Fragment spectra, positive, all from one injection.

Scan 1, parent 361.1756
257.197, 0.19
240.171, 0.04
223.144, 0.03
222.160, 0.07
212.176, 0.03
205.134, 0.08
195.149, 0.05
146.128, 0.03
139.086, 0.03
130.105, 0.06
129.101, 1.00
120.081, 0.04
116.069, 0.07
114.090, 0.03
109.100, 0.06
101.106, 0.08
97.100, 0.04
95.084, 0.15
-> By mass alone: 116.069 C5H10NO2+, 101.106 C5H13N2+. Candidate ion formulas, none certain: C19H25N2O5+, score 0.08. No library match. Eluted at 313 s.

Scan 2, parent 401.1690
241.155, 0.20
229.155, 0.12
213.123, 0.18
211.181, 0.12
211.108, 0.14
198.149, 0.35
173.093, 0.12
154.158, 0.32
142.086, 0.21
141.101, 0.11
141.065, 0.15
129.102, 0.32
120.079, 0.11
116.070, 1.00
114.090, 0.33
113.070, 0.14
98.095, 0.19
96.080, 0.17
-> By mass alone: 154.158 C10H20N+, 116.070 C5H10NO2+, 98.095 C6H12N+. Candidate ion formulas, none certain: C21H25N2O6+, score 0.18. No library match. Eluted at 313 s.

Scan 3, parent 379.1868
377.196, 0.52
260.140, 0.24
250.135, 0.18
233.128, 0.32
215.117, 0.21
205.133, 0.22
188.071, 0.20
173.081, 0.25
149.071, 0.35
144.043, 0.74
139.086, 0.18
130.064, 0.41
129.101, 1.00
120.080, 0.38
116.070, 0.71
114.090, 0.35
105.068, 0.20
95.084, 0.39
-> Neutral losses: C6H10O4 to 233.128. By mass alone: 116.070 C5H10NO2+. No confident formula. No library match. Eluted at 314 s.

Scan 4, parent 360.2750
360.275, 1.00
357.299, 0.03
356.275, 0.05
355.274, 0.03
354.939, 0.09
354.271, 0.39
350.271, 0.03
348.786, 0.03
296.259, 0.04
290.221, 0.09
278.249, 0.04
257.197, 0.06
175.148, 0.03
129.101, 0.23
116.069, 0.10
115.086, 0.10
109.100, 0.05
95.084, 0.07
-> By mass alone: 116.069 C5H10NO2+, 115.086 C5H11N2O+. No confident formula. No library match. Eluted at 321 s.

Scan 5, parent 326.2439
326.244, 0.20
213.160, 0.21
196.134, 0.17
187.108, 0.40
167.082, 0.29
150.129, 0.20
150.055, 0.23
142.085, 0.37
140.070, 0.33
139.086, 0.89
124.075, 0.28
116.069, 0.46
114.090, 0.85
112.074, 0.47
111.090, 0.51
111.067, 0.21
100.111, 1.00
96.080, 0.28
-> By mass alone: 116.069 C5H10NO2+, 100.111 C6H14N+. Candidate ion formulas, none certain: C15H37NO4P+, score 0.11. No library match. Eluted at 323 s.

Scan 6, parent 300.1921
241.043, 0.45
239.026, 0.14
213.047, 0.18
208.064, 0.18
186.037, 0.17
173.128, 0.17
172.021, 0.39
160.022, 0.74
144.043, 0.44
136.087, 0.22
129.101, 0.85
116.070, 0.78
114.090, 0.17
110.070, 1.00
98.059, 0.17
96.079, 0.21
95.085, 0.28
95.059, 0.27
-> By mass alone: 116.070 C5H10NO2+. No confident formula. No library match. Eluted at 324 s.

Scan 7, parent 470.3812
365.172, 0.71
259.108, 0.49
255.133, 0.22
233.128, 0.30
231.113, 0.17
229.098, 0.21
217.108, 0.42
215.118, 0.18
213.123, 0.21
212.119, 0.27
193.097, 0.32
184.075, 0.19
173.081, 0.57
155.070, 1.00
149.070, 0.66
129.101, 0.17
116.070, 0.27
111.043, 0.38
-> By mass alone: 116.070 C5H10NO2+. No confident formula. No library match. Eluted at 325 s.

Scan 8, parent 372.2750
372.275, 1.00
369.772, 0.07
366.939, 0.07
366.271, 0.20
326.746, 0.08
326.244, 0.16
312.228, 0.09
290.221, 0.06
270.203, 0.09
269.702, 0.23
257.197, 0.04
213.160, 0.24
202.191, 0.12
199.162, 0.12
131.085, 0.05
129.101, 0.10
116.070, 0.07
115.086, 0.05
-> By mass alone: 116.070 C5H10NO2+, 115.086 C5H11N2O+. No confident formula. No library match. Eluted at 325 s.

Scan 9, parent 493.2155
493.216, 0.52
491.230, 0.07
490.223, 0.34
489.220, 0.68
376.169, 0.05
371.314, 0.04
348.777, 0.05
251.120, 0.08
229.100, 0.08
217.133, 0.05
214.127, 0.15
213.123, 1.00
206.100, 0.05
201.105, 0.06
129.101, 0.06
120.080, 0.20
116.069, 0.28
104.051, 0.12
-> Tentative composition C22H34N2NaO9+. This ion alone may not settle the call. Estimated probability 0.60. Eluted at 327 s.
Fragment ions: m/z 116.069 C5H10NO2+ | m/z 120.080 C8H10N+ | m/z 206.100 C8H16NO5+ | m/z 217.133 C13H17N2O+ | m/z 251.120 C9H19N2O6+ | m/z 493.216 C22H34N2NaO9+ precursor

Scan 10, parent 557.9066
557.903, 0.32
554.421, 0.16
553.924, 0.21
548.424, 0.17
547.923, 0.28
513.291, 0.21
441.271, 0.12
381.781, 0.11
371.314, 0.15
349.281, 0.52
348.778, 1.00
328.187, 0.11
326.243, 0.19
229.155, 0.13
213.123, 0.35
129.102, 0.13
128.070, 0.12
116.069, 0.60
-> By mass alone: 116.069 C5H10NO2+. No confident formula. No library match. Eluted at 328 s.

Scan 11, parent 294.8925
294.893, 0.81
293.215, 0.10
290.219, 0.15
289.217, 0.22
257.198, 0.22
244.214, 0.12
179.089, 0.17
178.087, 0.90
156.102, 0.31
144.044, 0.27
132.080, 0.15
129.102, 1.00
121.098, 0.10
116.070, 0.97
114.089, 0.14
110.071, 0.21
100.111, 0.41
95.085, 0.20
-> No confident formula. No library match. Eluted at 332 s.

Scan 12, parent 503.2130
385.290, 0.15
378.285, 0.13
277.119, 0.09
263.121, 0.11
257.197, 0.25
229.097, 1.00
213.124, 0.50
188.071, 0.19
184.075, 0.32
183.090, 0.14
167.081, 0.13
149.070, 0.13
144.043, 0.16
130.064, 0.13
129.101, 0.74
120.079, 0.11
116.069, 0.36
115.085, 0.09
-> By mass alone: 116.069 C5H10NO2+, 115.085 C5H11N2O+. No confident formula. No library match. Eluted at 335 s.

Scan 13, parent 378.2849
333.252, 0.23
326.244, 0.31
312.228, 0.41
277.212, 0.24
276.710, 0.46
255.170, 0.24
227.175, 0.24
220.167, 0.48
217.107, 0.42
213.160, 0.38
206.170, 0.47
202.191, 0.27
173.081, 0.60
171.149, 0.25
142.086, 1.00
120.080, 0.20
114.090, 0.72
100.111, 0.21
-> By mass alone: 100.111 C6H14N+. Candidate ion formulas, none certain: C19H40NO6+, score 0.12. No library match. Eluted at 340 s.

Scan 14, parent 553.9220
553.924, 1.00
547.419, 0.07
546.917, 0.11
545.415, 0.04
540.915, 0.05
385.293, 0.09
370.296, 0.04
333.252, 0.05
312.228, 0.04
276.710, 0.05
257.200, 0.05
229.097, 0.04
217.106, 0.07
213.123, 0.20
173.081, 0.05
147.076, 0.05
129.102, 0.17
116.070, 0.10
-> By mass alone: 116.070 C5H10NO2+. No confident formula. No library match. Eluted at 341 s.

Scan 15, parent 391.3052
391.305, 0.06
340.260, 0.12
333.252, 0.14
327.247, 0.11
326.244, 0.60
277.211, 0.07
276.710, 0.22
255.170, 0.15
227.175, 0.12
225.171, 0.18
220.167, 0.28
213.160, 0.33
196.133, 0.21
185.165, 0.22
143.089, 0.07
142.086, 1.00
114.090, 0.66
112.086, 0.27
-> Candidate ion formulas, none certain: C22H39N4O2+, score 0.15. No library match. Eluted at 343 s.

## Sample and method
Species: Photorhabdus or Xenorhabdus
Mass spectrometer: impact
Preparation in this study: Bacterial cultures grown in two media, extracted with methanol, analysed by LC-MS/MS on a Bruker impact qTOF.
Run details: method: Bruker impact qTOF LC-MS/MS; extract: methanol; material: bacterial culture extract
Dataset: PhotoXeno Thai screen
Repository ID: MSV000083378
